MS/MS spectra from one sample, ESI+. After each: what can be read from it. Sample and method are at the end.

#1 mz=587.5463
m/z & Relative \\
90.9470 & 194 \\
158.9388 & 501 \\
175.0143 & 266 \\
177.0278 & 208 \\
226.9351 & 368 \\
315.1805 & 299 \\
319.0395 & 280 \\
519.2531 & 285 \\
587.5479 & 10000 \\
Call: Reads as inorganic or metal-containing ion. A better scan would help confirm this. (p = 0.78). RT = 11.9 min

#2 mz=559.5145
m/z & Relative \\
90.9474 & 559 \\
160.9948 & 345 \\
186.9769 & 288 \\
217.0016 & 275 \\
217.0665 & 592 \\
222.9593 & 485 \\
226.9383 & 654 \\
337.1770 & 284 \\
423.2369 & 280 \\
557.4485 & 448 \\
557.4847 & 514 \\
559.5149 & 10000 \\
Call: Reads as inorganic or metal-containing ion. A better scan would help confirm this. (p = 0.62). RT = 11.6 min

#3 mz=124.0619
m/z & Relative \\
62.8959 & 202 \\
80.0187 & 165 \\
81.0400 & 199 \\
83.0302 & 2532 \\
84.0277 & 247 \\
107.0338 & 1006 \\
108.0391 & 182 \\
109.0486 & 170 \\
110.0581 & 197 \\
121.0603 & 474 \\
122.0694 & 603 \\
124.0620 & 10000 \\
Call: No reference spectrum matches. No formula scored well. Precursor loses NH3 to 107.0338. RT = 12.2 min

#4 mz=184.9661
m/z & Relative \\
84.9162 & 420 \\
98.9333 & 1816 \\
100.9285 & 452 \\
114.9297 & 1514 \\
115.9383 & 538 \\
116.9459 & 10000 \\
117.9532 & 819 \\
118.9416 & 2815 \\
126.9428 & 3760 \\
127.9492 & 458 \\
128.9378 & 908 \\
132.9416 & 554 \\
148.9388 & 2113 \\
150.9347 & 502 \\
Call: Reads as inorganic or metal-containing ion. (p = 0.80). RT = 12.3 min

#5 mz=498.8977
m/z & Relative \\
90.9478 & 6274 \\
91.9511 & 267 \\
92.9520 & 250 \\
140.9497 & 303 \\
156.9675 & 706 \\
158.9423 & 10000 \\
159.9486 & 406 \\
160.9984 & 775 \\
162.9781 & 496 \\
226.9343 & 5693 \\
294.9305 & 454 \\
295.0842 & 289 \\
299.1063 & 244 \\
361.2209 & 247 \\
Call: Reads as inorganic or metal-containing ion. (p = 0.80). RT = 11.7 min

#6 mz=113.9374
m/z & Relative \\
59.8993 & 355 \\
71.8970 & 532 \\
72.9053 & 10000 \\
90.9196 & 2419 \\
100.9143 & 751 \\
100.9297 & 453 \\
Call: Reads as inorganic or metal-containing ion. (p = 0.80). RT = 12.5 min

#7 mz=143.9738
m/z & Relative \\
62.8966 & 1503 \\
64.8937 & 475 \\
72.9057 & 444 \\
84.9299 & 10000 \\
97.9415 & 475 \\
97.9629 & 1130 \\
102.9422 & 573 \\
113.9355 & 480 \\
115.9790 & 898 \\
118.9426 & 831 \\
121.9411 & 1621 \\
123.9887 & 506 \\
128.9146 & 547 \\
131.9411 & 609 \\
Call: Reads as inorganic or metal-containing ion. (p = 0.80). RT = 12.4 min

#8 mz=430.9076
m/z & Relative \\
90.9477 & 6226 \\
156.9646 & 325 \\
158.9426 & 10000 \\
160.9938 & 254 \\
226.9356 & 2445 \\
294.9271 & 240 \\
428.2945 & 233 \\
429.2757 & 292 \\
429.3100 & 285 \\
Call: Reads as inorganic or metal-containing ion. (p = 0.80). RT = 11.5 min

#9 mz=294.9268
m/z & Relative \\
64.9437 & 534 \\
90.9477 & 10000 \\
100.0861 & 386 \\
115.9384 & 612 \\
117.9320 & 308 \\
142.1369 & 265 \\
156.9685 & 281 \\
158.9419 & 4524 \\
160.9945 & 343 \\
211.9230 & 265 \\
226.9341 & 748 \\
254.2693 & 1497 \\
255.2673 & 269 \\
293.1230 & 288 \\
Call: Reads as inorganic or metal-containing ion. (p = 0.80). RT = 11.4 min

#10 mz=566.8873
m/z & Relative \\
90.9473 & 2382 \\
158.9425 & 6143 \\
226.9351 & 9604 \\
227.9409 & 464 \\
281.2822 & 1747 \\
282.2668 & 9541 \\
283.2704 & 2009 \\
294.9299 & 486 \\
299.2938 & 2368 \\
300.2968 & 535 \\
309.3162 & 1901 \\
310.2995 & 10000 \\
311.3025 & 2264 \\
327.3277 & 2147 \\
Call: Reads as inorganic or metal-containing ion. A better scan would help confirm this. (p = 0.70). RT = 11.3 min

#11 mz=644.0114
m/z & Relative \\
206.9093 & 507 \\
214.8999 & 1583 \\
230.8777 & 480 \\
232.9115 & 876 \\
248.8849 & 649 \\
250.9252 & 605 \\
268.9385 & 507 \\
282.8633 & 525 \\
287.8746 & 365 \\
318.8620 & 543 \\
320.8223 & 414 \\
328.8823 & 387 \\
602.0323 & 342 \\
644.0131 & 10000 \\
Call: Reads as inorganic or metal-containing ion. A better scan would help confirm this. (p = 0.78). RT = 12.4 min

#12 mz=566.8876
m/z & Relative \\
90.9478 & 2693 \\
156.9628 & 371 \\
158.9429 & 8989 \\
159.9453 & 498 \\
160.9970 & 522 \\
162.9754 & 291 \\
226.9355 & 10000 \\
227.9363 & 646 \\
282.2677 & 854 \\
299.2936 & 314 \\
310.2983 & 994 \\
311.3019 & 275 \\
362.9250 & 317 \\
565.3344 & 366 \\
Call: Reads as inorganic or metal-containing ion. (p = 0.80). RT = 11.8 min

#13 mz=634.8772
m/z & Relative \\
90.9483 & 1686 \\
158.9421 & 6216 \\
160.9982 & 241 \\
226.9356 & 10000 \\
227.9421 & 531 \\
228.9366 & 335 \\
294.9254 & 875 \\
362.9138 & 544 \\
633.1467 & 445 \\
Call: Reads as inorganic or metal-containing ion. (p = 0.80). RT = 11.0 min

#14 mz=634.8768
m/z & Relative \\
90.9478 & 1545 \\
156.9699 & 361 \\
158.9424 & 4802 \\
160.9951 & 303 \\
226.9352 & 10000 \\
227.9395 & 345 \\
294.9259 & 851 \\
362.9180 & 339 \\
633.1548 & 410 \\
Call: Reads as inorganic or metal-containing ion. (p = 0.80). RT = 11.6 min

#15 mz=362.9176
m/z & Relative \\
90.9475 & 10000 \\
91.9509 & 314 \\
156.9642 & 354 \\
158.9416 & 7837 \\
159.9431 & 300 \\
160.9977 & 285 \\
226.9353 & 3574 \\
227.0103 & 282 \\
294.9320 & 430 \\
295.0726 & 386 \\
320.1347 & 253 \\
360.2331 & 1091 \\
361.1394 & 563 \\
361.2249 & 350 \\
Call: Reads as inorganic or metal-containing ion. (p = 0.80). RT = 11.5 min

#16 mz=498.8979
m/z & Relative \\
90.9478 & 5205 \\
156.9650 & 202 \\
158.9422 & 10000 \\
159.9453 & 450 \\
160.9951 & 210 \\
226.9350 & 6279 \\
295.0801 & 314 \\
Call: Reads as inorganic or metal-containing ion. (p = 0.80). RT = 11.1 min

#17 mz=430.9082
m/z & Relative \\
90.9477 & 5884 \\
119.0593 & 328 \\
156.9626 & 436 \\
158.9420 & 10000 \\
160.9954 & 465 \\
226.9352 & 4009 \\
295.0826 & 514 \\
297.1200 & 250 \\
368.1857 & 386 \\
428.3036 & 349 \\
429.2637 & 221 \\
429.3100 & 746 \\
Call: Reads as inorganic or metal-containing ion. (p = 0.80). RT = 12.0 min

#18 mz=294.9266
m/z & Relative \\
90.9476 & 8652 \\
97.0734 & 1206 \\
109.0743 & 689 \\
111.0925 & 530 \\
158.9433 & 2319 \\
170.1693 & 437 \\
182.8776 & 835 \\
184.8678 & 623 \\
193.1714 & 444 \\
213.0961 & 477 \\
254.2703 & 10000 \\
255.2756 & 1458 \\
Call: Reads as inorganic or metal-containing ion. (p = 0.80). RT = 12.2 min

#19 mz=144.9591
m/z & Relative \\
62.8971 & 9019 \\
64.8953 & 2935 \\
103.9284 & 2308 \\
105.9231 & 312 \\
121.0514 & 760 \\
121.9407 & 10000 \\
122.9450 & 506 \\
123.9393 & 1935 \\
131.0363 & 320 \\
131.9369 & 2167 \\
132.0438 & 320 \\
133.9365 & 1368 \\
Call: Reads as inorganic or metal-containing ion. (p = 0.80). RT = 12.2 min

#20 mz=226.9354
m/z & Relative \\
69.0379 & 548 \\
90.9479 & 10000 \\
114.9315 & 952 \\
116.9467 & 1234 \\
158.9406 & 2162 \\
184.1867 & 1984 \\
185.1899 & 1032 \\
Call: Reads as inorganic or metal-containing ion. (p = 0.80). RT = 11.8 min

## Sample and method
Study organism: Rivulariaceae
Acquired on: maXis
This injection: method: C18 reversed phase LC-MS/MS, maXis Q-TOF, ESI
Project: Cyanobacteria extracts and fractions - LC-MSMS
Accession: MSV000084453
